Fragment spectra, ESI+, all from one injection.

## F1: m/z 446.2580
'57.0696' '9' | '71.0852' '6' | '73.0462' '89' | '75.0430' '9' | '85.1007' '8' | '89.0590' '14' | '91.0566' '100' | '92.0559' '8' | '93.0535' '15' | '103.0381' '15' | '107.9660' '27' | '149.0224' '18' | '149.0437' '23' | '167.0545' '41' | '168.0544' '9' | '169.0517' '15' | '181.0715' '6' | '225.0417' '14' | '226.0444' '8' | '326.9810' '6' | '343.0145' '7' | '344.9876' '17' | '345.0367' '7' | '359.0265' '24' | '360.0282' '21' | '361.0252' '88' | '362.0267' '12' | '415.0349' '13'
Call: Reads as magnesium adduct ion (MgC18H38N4O7+). Elutes at 588 s.

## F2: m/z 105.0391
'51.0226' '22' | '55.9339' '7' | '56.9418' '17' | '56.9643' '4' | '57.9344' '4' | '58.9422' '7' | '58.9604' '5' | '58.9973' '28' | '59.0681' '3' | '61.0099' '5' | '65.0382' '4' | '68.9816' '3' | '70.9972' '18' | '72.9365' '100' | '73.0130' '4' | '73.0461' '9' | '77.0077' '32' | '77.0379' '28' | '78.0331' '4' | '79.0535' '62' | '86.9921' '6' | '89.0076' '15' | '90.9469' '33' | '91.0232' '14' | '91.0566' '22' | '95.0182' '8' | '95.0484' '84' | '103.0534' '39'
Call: Losses from the precursor: C2H4 to 77.0077, C2H6O to 58.9973. Elutes at 589 s.

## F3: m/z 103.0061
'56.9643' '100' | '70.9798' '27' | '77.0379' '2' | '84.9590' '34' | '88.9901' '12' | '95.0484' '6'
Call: Likely inorganic or metal-containing ion. Elutes at 587 s.

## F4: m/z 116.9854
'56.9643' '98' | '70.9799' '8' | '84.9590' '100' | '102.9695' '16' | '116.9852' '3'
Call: Likely inorganic or metal-containing ion. Elutes at 587 s.

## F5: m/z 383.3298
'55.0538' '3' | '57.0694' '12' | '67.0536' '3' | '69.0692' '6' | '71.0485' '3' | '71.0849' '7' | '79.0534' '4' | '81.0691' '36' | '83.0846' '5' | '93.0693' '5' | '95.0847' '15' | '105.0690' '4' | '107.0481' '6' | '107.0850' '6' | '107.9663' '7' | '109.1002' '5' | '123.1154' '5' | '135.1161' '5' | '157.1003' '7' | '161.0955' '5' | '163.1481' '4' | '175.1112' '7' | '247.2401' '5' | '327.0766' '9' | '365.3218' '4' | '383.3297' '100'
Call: Tentatively 3,5-cholestadien-7-one, CC(C)CCCC(C)C1CCC2C3C(=O)C=C4C=CCCC4(C)C3CCC12C or a related isomer (C27H42O, [M+H]+). Elutes at 583 s.
Chance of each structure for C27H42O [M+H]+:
- 3,5-cholestadien-7-one, CC(C)CCCC(C)C1CCC2C3C(=O)C=C4C=CCCC4(C)C3CCC12C: 0.41
- CC(C)CCCC(C)C1CCC2C3=CC=C4CC(=O)CCC4(C)C3CCC21C: 0.20
- CC(C)CCCC(C)C1CCC2C3=CC(=O)C4CC=CCC4(C)C3CCC21C: 0.06
- not listed: 0.33
Peak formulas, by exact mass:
- 55.0538 C4H7+
- 57.0694 C4H9+
- 67.0536 C5H7+
- 69.0692 C5H9+
- 71.0485 C4H7O+
- 71.0849 C5H11+
- 79.0534 C6H7+
- 81.0691 C6H9+
- 83.0846 C6H11+
- 93.0693 C7H9+
- 95.0847 C7H11+
- 105.0690 C8H9+
- 107.0481 C7H7O+
- 107.0850 C8H11+
- 109.1002 C8H13+
- 123.1154 C9H15+
- 135.1161 C10H15+
- 157.1003 C12H13+
- 161.0955 C11H13O+
- 175.1112 C12H15O+
- 247.2401 C18H31+
- 383.3297 precursor

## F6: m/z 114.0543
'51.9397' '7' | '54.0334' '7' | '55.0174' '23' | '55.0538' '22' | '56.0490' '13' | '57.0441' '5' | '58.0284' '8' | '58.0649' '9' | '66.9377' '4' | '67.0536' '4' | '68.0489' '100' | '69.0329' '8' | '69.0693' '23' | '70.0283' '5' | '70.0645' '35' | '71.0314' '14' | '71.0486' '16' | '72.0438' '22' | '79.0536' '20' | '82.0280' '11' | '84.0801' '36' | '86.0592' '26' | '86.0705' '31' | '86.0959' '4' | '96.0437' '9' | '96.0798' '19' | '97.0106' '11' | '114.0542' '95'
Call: C5H8NO2+; most likely C5H7NO2 as [M+H]+. No structure assigned. Elutes at 589 s.
Peak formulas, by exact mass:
- 54.0334 C3H4N+
- 55.0174 C3H3O+
- 55.0538 C4H7+
- 56.0490 C3H6N+
- 58.0284 C2H4NO+
- 58.0649 C3H8N+
- 68.0489 C4H6N+
- 69.0329 C4H5O+
- 70.0283 C3H4NO+
- 70.0645 C4H8N+
- 71.0486 C4H7O+
- 72.0438 C3H6NO+
- 82.0280 C4H4NO+
- 86.0592 C4H8NO+
- 96.0437 C5H6NO+
- 114.0542 precursor

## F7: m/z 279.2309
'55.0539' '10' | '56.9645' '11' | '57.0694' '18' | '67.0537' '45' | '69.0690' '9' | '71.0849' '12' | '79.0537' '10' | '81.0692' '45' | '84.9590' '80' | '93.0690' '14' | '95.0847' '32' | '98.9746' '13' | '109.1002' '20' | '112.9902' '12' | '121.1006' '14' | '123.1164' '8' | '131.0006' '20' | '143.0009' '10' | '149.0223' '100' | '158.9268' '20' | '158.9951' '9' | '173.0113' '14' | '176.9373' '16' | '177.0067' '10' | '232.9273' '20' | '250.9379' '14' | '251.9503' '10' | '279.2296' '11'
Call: Best ion formula, uncertain: C18H31O2+. Much of the strong signal is not assigned to this ion. Elutes at 584 s.

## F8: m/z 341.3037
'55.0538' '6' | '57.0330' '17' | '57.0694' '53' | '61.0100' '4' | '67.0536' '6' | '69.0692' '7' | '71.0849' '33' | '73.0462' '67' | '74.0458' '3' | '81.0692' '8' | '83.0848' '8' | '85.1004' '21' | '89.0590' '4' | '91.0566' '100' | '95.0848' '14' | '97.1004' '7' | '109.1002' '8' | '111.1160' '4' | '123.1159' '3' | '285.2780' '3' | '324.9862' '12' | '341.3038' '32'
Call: Composition C21H41O3+; not identified further. Much of the strong signal is not assigned to this ion. Elutes at 586 s.

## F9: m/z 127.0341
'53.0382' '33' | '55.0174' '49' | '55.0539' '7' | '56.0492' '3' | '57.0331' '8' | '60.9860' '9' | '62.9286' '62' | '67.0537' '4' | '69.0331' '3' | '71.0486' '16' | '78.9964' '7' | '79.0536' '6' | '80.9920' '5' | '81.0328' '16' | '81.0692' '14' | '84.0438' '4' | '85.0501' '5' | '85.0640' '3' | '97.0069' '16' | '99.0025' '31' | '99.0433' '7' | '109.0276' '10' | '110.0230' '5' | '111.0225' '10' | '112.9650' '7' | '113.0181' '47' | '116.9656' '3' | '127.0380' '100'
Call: Losses from the precursor: C2H4 to 99.0025. Low-mass fragments fit 71.0486 C4H7O+. Elutes at 584 s.

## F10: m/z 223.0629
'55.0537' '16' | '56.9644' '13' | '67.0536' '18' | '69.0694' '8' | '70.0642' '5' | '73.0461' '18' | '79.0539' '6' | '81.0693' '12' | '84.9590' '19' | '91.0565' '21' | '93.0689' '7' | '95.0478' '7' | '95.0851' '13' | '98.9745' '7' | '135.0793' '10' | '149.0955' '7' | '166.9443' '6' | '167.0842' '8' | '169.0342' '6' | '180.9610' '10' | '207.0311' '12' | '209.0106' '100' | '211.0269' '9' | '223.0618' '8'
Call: Low-mass fragments fit 135.0793 C9H11O+, 95.0851 C7H11+, 93.0689 C7H9+, 81.0693 C6H9+, 79.0539 C6H7+, 70.0642 C4H8N+, 69.0694 C5H9+, 67.0536 C5H7+, 55.0537 C4H7+. Elutes at 583 s.

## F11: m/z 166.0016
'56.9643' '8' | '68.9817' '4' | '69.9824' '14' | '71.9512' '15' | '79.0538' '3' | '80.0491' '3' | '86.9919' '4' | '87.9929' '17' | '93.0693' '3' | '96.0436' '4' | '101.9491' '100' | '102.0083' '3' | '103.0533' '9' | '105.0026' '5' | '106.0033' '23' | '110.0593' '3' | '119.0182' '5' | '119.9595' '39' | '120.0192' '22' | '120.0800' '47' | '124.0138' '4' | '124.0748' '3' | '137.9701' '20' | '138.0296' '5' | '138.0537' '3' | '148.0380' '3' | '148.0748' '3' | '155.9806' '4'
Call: Likely inorganic or metal-containing ion. A better scan would help confirm this. Elutes at 583 s.

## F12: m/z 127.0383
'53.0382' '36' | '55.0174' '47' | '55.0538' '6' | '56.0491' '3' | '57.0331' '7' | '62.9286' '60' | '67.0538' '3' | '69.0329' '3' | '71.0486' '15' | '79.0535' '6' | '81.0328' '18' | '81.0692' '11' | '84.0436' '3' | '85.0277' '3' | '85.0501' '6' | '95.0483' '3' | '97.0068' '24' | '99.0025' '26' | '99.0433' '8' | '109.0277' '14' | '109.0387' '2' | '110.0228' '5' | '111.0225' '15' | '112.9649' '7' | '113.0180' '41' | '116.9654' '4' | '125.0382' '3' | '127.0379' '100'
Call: Best ion formula, uncertain: C6H7O3+. Elutes at 589 s.

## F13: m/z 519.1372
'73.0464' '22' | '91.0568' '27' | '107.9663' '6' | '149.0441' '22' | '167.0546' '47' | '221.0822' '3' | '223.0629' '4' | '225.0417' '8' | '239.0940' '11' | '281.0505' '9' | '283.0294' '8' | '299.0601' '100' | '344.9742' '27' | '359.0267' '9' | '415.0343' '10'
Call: Likely siloxane background ion. Elutes at 586 s.

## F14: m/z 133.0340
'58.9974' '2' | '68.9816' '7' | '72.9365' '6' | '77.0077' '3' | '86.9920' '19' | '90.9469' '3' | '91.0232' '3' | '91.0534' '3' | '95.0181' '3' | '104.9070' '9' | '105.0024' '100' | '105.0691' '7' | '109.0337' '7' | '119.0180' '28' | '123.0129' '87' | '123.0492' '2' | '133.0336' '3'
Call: Reads as magnesium adduct ion (MgC3H9O4+). Elutes at 585 s.

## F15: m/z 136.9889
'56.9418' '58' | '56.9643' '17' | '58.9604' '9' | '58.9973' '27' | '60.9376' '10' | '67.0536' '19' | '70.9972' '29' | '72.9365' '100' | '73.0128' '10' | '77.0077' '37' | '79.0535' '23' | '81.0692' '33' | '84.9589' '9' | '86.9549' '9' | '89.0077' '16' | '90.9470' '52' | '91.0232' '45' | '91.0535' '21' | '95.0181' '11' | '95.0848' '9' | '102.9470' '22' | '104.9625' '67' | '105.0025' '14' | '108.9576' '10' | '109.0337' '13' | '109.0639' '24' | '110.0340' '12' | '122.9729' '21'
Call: Reads as iron adduct ion (FeC2H9O3+). Elutes at 588 s.

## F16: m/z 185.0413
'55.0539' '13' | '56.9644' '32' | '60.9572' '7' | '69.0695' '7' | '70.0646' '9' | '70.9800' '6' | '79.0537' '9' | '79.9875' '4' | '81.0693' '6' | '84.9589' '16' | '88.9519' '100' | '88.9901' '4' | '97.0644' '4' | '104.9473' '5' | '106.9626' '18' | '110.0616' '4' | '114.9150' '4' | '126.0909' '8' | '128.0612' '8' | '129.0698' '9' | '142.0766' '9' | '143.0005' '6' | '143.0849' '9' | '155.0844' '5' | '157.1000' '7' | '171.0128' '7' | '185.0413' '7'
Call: Best ion formula, uncertain: C6H10NaO5+. This spectrum alone may not be enough to confirm it. Much of the strong signal is not assigned to this ion. Elutes at 584 s.

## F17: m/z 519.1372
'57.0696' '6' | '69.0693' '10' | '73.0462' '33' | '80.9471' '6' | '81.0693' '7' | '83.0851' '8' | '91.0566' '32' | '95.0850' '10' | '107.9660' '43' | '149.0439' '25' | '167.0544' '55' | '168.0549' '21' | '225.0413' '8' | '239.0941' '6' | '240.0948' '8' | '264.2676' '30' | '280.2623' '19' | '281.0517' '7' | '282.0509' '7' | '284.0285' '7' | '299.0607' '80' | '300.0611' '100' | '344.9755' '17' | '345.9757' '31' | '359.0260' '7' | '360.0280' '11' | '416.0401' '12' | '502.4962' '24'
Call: Likely siloxane background ion. A better scan would help confirm this. Elutes at 587 s.

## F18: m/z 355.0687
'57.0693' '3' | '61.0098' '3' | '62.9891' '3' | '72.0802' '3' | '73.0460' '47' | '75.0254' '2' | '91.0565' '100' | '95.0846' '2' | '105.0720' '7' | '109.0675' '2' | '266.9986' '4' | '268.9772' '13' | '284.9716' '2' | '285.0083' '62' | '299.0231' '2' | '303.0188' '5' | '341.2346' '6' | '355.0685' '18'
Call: Likely siloxane background ion. Elutes at 589 s.

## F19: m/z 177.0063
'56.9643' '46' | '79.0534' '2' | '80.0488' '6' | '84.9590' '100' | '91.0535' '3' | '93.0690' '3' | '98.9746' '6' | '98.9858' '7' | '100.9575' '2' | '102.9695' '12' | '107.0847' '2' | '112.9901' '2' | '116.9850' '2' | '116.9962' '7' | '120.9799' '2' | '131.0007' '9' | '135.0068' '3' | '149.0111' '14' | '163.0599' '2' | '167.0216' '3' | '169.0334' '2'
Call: Reads as calcium adduct ion (CaC4H9O5+). Elutes at 587 s.

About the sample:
Organism or sample type: Homo sapiens
Acquired on: Orbitrap Fusion Lumos
Extract: cold ethanol protein precipitation
Method: C18 HSS T3, positive mode
Group: suite 1 material B
Material: plasma (NIST RM 8231 suite)
Dataset: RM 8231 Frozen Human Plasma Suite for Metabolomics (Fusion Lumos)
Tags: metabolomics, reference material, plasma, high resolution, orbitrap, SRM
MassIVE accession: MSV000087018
